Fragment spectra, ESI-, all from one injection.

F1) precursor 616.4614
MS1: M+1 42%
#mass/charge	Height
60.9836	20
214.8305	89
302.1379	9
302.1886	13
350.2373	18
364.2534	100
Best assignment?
Best ion formula, uncertain: C34H66NO6S-. (p = 0.82). It comes off at 509 s.
Ranked candidates for C34H67NO6S [M-H]-: 10% Flavocristamide A, CC(C)CCCCCCCCCC=CC(O)C(CS(=O)(=O)O)NC(=O)CC(O)CCCCCCCCCCCC(C)C | 5% CCCCCCCCC=CCCCCC(O)C(=O)NC(CS(=O)(=O)O)C(O)CCCCCCCCCCCCCCC | 85% none of these
Peak assignments: 302.1886 C19H26O3-• | 350.2373 C17H36NO4S- | 364.2534 C18H38NO4S-

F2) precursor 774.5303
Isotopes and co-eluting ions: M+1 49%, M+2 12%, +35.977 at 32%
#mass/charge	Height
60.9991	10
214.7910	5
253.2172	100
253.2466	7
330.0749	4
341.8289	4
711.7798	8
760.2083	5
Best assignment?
Likely the lipid PC 32:2 (C40H76NO8P, [M+HCOO]-). (p = 0.81). It comes off at 534 s.
Peak assignments: 253.2172 C16H29O2- | 330.0749 C13H17NO7P-

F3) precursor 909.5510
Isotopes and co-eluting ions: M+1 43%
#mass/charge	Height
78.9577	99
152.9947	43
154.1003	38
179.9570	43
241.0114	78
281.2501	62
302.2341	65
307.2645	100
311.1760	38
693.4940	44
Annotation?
Composition C49H82O13P-; not identified further. This scan alone may not settle the call. It comes off at 550 s.

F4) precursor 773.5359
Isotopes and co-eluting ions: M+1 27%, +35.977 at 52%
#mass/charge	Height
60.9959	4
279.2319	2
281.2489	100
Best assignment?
Best ion formula, uncertain: C42H78O10P-. (p = 0.64). It comes off at 561 s.
Peak assignments: 281.2489 C18H33O2-

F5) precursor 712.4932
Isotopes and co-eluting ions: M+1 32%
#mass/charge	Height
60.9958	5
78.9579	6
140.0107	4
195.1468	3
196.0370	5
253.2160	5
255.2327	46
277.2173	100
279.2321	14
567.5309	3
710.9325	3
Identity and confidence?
Likely formula C39H72NO8P ([M-H]-, ion C39H71NO8P-). Likely class: Glycerophospholipids. This scan alone may not settle the call. (p = 0.93). It comes off at 570 s.
Peak assignments: 277.2173 C18H29O2-

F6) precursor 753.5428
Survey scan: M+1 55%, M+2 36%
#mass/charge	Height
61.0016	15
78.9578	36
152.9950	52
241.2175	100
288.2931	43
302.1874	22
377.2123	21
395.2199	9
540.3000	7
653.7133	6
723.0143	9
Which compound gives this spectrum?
Best ion formula, uncertain: C43H78O8P-. This ion alone may not settle the call. It comes off at 578 s.

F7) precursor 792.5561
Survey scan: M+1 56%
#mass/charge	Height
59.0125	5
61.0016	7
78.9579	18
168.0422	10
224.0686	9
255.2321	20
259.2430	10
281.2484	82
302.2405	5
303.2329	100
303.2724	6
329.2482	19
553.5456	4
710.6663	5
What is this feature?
Tentatively PE-NMe2(20:4(8Z,11Z,14Z,17Z)/18:1(11Z)), CCC=CCC=CCC=CCC=CCCCCCCC(=O)OCC(COP(=O)(O)OCCN(C)C)OC(=O)CCCCCCCCCC=CCCCCCC or a related isomer (C45H80NO8P, [M-H]-). It comes off at 582 s.

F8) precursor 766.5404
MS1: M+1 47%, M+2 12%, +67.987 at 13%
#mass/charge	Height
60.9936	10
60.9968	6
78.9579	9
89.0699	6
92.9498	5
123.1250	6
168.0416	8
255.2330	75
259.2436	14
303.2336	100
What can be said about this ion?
Tentatively CCC=CCC=CCC=CCC=CCCCCCCC(=O)OCC(COP(=O)(O)OCCN(C)C)OC(=O)CCCCCCCCCCCCCCC or a related isomer (C43H78NO8P, [M-H]-). (p = 0.53). It comes off at 586 s.
Ranked candidates for C43H78NO8P [M-H]-: 17% CCCCCC=CCC=CCC=CCC=CCCCC(=O)OC(COC(=O)CCCCCCCCCCCCCCC)COP(=O)(O)OCCN(C)C | 6% CCC=CCC=CCC=CCC=CCCCCCCC(=O)OCC(COP(=O)(O)OCCN(C)C)OC(=O)CCCCCCCCCCCCCCC | 77% none of these
Peak assignments: 60.9936 CHO3- | 255.2330 C16H31O2- | 259.2436 C19H31- | 303.2336 C20H31O2-

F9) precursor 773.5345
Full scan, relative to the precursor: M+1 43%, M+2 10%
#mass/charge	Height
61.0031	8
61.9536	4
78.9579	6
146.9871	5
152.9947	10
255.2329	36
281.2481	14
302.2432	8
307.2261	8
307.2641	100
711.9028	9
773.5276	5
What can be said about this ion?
Likely formula C42H79O10P ([M-H]-, ion C42H78O10P-). This scan alone may not settle the call. (p = 0.93). It comes off at 601 s.
Peak assignments: 255.2329 C16H31O2- | 307.2641 C20H35O2- | 773.5276 precursor

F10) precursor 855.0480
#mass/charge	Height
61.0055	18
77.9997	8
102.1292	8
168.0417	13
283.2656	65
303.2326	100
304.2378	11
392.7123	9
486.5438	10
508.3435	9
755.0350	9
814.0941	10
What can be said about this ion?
Fragments with one fitting formula: 168.0417 C6H6N3O3-, 102.1292 C6H16N-. No confident formula. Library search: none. The spectrum may be mixed. It comes off at 628 s.

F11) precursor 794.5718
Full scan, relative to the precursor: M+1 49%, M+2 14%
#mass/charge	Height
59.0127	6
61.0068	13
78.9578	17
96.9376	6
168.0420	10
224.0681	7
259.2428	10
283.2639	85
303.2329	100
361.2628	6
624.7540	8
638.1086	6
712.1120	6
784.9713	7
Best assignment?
Best ion formula, uncertain: C45H81NO8P-. This ion alone may not settle the call. It comes off at 631 s.

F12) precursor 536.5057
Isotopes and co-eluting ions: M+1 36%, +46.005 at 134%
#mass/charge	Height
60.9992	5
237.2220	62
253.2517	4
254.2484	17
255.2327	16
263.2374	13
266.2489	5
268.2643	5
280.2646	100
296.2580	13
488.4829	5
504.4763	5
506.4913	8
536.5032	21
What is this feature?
Best ion formula, uncertain: C34H66NO3-. This ion alone may not settle the call. It comes off at 633 s.

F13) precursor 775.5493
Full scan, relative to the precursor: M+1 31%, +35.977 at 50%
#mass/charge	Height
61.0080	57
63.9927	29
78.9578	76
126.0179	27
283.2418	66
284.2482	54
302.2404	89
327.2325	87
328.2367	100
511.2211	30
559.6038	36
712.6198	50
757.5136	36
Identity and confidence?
Composition C45H77NO7P-; not identified further. The selected precursor is its M+1 isotope peak. It comes off at 645 s.

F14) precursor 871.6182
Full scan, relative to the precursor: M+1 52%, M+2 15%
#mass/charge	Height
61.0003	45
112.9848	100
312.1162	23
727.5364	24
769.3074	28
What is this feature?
Best ion formula, uncertain: C45H89N2NaO10P-. This ion alone may not settle the call. It comes off at 678 s.

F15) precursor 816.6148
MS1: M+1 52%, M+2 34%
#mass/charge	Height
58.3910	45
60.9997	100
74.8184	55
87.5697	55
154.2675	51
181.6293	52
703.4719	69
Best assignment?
Composition C46H87ClNO8-; not identified further. This ion alone may not settle the call. Much of the strong signal is not assigned to this ion. It comes off at 682 s.

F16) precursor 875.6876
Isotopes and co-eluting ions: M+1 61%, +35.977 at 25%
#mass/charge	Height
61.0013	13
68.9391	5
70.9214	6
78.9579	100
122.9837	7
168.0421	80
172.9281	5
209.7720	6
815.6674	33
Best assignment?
Losses from the precursor: C2H4O2 to 815.6674. Fragments with one fitting formula: 168.0421 C6H6N3O3-. No confident formula. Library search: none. It comes off at 686 s.

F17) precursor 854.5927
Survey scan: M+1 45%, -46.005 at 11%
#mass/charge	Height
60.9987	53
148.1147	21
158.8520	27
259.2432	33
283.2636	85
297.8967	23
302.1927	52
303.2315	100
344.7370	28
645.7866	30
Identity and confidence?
Best ion formula, uncertain: C47H85NO10P-. It comes off at 693 s.

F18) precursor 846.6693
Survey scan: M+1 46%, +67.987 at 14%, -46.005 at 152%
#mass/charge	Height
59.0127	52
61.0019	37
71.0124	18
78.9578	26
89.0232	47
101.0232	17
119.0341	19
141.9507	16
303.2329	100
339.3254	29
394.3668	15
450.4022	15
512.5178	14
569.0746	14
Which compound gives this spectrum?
Best ion formula, uncertain: C47H92NO11-. It comes off at 701 s.

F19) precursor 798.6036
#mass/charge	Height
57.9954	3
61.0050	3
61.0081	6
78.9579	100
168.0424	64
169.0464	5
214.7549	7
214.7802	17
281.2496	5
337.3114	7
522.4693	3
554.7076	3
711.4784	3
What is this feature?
Best ion formula, uncertain: C45H85NO8P-. This ion alone may not settle the call. The spectrum may be mixed. It comes off at 711 s.

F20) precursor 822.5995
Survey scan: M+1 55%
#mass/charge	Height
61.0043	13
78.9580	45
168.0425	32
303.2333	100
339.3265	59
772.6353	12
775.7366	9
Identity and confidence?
Likely formula C47H86NO8P ([M-H]-, ion C47H85NO8P-). This scan alone may not settle the call. (p = 0.92). It comes off at 714 s.
Peak assignments: 168.0425 C8H8O4-• | 303.2333 C20H31O2-

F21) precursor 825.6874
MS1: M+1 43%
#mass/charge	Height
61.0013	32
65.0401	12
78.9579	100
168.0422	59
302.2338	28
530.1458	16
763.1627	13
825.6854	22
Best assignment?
Fragments with one fitting formula: 168.0422 C6H6N3O3-, 65.0401 C5H5-. No confident formula. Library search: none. It comes off at 739 s.

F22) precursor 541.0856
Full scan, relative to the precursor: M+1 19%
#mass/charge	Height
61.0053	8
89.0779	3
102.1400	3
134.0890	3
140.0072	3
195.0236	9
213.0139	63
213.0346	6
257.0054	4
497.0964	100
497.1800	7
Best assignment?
Losses from the precursor: CO2 to 497.0964. Formula candidates: C30H16F3N2O3S-, score 0.21. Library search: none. It comes off at 749 s.

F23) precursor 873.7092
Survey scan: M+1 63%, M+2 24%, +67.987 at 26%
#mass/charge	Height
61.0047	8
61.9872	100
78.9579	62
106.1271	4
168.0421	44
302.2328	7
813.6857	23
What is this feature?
Best ion formula, uncertain: C49H98N2O8P-. This ion alone may not settle the call. It comes off at 751 s.

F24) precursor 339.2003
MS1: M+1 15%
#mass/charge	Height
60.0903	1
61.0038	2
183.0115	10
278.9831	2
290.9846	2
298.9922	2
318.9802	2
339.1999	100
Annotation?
Likely formula C19H32O3S ([M-H]-, ion C19H31O3S-). It comes off at 756 s.

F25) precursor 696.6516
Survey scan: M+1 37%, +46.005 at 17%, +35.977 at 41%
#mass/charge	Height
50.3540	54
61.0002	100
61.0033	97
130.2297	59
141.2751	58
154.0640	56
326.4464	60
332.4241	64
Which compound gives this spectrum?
Best ion formula, uncertain: C43H86NO5-. This scan alone may not settle the call. Much of the strong signal is not assigned to this ion. It comes off at 764 s.

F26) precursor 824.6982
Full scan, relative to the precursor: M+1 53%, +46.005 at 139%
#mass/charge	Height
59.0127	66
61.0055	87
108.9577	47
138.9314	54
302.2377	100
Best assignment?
Best ion formula, uncertain: C49H94NO8-. This ion alone may not settle the call. Much of the strong signal is not assigned to this ion. It comes off at 767 s.

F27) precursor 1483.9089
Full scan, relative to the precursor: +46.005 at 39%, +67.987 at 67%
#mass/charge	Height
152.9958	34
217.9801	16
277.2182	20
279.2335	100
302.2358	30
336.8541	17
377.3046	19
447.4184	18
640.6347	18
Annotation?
A weak lead: CL 66:5, C75H136O17P2, [M+CF3COO]-. This ion alone may not settle the call. (p = 0.60). It comes off at 785 s.
Peak assignments: 277.2182 C18H29O2- | 279.2335 C18H31O2- | 447.4184 C28H54F3-

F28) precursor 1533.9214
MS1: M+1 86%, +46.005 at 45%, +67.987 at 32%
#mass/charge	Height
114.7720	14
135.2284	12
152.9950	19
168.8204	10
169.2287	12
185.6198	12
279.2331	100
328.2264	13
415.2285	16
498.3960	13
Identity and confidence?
A weak lead: CL 70:8, C79H138O17P2, [M+CF3COO]-. This ion alone may not settle the call. (p = 0.69). It comes off at 785 s.
Peak assignments: 279.2331 C18H31O2-

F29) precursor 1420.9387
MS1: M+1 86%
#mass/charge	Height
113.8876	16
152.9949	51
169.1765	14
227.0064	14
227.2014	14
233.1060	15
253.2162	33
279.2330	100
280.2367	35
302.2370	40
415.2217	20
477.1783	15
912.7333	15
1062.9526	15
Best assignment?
Best ion formula, uncertain: C79H137O17P2-. The selected precursor is its M+1 isotope peak. It comes off at 789 s.

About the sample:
Organism: Mus musculus
Instrument: Thermo Q Exactive HF-X Orbitrap
Study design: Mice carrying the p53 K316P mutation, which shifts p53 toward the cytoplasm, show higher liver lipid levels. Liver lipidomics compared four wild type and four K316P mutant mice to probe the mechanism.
Material: liver
Extract: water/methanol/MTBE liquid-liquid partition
Strain: C57BL/6J
Genotype: p53 K316P mutant
Method: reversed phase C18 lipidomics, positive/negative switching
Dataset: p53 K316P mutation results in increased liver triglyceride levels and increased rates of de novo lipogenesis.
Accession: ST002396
